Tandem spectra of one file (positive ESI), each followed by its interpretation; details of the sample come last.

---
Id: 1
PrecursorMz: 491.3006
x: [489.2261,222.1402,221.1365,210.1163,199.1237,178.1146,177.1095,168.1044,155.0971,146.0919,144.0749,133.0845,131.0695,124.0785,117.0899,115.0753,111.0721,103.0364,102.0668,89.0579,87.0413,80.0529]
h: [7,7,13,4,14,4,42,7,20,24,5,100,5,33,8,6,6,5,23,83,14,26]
annotation: [null,null,null,null,null,null,null,null,null,null,null,null,"C6H11O3+",null,"C6H13O2+",null,null,null,null,null,null,null]
-> Ion formula probably C28H43O7+. This scan alone may not settle the call. (p = 0.62). tR 236 s.

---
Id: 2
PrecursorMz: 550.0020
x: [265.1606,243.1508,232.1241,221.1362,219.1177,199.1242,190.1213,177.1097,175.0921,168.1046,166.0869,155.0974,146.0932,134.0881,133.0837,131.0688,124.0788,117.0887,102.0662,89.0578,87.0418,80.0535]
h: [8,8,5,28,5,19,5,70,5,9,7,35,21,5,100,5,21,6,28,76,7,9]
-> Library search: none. No formula scored well. By mass alone: 89.0578 C4H9O2+, 87.0418 C4H7O2+. Often a marker: 89.0578 (polyethylene glycol unit); isomers are possible. tR 241 s.

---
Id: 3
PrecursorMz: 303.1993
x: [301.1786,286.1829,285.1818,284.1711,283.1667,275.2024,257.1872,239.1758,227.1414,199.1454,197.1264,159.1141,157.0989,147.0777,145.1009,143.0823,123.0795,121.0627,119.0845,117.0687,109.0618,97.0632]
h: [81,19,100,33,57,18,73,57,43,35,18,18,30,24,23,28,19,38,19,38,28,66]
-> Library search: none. No formula scored well. Losses from the precursor: CO to 275.2024. tR 235 s.

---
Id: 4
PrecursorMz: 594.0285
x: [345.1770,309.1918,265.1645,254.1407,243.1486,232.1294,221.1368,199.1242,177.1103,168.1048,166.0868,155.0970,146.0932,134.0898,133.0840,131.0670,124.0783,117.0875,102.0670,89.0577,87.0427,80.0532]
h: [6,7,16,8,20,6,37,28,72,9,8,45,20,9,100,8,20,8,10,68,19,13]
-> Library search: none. No formula scored well. By mass alone: 89.0577 C4H9O2+, 87.0427 C4H7O2+. Often a marker: 89.0577 (polyethylene glycol unit); isomers are possible. tR 244 s.

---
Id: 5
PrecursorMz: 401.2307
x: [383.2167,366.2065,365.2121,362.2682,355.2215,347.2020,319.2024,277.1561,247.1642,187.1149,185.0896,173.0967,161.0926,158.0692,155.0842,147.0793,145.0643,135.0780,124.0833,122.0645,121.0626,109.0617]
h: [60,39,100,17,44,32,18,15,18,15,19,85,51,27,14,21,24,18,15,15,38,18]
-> Composition C24H33O5+; not identified further. tR 238 s.

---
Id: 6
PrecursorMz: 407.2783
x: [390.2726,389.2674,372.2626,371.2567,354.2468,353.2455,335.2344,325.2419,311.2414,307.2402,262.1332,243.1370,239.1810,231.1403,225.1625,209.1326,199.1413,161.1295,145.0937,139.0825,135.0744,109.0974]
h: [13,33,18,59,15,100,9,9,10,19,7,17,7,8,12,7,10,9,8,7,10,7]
annotation: [null,null,null,"C24H35O3+ (loss of 2 H2O)",null,"C24H33O2+ (loss of 3 H2O)","C24H31O+ (loss of H8O4)",null,null,"C23H31+ (loss of CH8O5)",null,null,null,null,null,null,null,"C12H17+",null,null,null,null]
-> Composition C24H39O5+; not identified further. This scan alone may not settle the call. (p = 0.98). tR 245 s.

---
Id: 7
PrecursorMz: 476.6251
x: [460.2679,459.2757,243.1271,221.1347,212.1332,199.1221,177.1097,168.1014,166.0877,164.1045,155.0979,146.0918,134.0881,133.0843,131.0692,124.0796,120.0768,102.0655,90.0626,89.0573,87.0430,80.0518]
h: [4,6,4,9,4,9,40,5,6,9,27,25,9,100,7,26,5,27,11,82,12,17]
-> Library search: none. No formula scored well. By mass alone: 89.0573 C4H9O2+, 87.0430 C4H7O2+. Often a marker: 89.0573 (polyethylene glycol unit); isomers are possible. tR 236 s.

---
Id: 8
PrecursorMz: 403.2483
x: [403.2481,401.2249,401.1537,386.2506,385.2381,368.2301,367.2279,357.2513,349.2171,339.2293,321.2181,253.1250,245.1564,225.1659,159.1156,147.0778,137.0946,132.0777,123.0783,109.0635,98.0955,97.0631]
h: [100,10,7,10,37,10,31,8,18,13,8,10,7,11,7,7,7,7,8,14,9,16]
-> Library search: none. No formula scored well. Losses from the precursor: H2O to 385.2381, 2 H2O to 367.2279, 3 H2O to 349.2171, CH2O2 + H2O to 339.2293. By mass alone: 159.1156 C12H15+, 98.0955 C6H12N+. tR 244 s.

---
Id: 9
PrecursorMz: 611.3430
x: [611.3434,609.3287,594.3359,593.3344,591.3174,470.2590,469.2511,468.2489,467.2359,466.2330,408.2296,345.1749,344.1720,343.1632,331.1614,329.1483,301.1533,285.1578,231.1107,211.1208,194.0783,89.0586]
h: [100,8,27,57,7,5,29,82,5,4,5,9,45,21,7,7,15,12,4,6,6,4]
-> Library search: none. Formula candidates: C30H51N4O7S+, score 0.18. tR 225 s.

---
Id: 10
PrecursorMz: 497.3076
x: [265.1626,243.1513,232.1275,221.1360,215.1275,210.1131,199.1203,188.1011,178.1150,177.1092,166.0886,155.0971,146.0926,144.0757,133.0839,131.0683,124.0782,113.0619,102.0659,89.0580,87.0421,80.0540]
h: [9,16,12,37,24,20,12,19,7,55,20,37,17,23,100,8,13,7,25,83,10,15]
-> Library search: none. No formula scored well. By mass alone: 89.0580 C4H9O2+, 87.0421 C4H7O2+. Often a marker: 89.0580 (polyethylene glycol unit); isomers are possible. tR 236 s.

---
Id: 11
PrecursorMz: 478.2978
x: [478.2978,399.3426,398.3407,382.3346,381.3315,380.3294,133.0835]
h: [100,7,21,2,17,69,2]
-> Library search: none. Formula candidates: C24H48NO4S2+, score 0.53. Top candidate: [M+H]+ of C24H47NO4S2. Under C24H48NO4S2+: fragments: 398.3407 C24H48NOS+, 380.3294 C24H46NS+. Losses from the precursor: SO3 to 398.3407. tR 245 s.

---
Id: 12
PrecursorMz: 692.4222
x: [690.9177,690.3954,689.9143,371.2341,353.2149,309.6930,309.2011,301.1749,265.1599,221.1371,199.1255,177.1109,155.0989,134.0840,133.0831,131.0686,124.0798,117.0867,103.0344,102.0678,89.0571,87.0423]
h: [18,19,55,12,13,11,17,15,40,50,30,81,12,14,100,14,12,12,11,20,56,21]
annotation: [null,null,null,"C27H31O+",null,null,"C18H29O4+","C19H25O3+","C12H25O6+","C10H21O5+",null,"C8H17O4+",null,null,"C6H13O3+","C6H11O3+",null,null,null,null,null,"C4H7O2+"]
-> Ion formula probably C34H62NO13+. This scan alone may not settle the call. (p = 0.75). tR 234 s.

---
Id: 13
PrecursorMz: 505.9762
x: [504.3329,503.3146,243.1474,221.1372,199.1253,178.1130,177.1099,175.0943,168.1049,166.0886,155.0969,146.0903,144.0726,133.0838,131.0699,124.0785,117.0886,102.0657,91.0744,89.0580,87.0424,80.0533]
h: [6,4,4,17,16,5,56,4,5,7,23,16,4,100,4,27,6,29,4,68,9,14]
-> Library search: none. No formula scored well. By mass alone: 89.0580 C4H9O2+, 87.0424 C4H7O2+. Often a marker: 89.0580 (polyethylene glycol unit); isomers are possible. tR 238 s.

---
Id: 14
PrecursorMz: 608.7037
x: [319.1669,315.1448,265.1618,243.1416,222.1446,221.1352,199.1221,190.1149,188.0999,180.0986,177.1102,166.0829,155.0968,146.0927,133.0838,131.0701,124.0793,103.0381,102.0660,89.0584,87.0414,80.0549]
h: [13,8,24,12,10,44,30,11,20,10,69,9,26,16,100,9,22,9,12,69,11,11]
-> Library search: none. No formula scored well. By mass alone: 103.0381 C4H7O3+, 89.0584 C4H9O2+. Often a marker: 89.0584 (polyethylene glycol unit); isomers are possible. tR 246 s.

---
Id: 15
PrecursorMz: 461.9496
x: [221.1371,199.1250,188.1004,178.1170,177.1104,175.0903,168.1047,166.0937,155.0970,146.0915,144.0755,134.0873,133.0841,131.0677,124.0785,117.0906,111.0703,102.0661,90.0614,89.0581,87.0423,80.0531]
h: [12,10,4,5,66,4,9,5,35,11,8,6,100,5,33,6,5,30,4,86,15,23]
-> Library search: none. No formula scored well. By mass alone: 117.0906 C6H13O2+, 89.0581 C4H9O2+, 87.0423 C4H7O2+. Often a marker: 89.0581 (polyethylene glycol unit); isomers are possible. tR 233 s.

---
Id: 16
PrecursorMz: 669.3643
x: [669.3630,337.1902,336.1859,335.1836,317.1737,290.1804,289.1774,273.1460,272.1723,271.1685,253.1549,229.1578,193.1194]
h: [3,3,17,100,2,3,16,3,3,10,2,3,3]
annotation: ["C38H53O10+ precursor",null,null,"C19H27O5+",null,null,"C18H25O3+",null,null,null,null,null,null]
-> Ion formula probably C38H53O10+. (p = 0.88). tR 236 s.

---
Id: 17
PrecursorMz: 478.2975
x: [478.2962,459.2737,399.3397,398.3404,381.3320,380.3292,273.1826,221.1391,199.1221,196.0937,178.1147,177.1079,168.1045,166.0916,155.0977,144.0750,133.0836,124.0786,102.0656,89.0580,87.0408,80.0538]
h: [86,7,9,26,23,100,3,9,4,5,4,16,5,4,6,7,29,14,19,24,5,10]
annotation: ["C27H44NO4S+ precursor",null,null,null,null,"C27H42N+ (loss of H2O4S)",null,null,null,"C10H14NO3+",null,null,null,null,null,null,null,null,null,null,null,null]
-> Ion formula probably C27H44NO4S+. This scan alone may not settle the call. (p = 0.73). tR 247 s.

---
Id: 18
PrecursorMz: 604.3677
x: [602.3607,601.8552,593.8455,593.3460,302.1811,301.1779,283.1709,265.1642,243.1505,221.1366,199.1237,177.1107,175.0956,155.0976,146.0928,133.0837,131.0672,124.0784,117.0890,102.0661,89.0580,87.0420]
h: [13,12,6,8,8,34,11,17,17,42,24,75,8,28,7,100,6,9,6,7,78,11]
annotation: [null,null,null,null,null,"C19H25O3+","C12H27O7+",null,null,"C10H21O5+",null,"C8H17O4+","C8H15O4+",null,null,"C6H13O3+",null,null,"C6H13O2+",null,"C4H9O2+","C4H7O2+"]
-> Ion formula probably C30H54NO11+. This scan alone may not settle the call. (p = 0.84). tR 226 s.

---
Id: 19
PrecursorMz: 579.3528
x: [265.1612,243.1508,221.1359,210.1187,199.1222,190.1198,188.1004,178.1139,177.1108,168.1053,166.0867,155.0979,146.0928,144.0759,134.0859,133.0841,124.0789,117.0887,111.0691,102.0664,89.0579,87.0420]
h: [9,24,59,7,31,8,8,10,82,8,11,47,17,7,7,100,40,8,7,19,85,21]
annotation: ["C12H25O6+",null,null,null,null,null,null,null,null,null,null,null,null,null,null,null,null,"C6H13O2+",null,null,null,"C4H7O2+"]
-> Ion formula probably C32H51O9+. This scan alone may not settle the call. (p = 0.65). tR 243 s.

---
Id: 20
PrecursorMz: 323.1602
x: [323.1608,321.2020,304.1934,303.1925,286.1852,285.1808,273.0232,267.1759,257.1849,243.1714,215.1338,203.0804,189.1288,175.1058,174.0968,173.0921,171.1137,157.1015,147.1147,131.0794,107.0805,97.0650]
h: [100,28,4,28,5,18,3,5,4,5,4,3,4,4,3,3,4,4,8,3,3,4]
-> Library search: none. No formula scored well. By mass alone: 147.1147 C11H15+, 131.0794 C5H11N2O2+. tR 232 s.

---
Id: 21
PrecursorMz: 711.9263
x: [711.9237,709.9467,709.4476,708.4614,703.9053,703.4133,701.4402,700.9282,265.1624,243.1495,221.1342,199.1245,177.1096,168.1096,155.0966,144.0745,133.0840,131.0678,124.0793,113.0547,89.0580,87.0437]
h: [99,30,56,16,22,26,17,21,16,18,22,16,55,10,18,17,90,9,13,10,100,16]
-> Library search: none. No formula scored well. By mass alone: 89.0580 C4H9O2+, 87.0437 C4H7O2+. Often a marker: 89.0580 (polyethylene glycol unit); isomers are possible. tR 234 s.

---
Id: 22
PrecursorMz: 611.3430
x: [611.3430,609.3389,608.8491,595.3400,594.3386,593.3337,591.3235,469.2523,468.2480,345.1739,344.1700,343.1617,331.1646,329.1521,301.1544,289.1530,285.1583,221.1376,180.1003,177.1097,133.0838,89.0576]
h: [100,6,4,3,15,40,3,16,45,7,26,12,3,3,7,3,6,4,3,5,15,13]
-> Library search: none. Formula candidates: C30H51N4O7S+, score 0.19. By mass alone: 89.0576 C4H9O2+. Often a marker: 89.0576 (polyethylene glycol unit); isomers are possible. tR 225 s.

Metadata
Organism: Homo sapiens
Instrument: maXis
Study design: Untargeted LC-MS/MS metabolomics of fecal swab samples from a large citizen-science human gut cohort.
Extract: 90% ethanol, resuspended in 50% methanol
Material: feces
Clinical group: unhealthy (not otherwise specified)
Title: AmericanGut3K dataset
Accession: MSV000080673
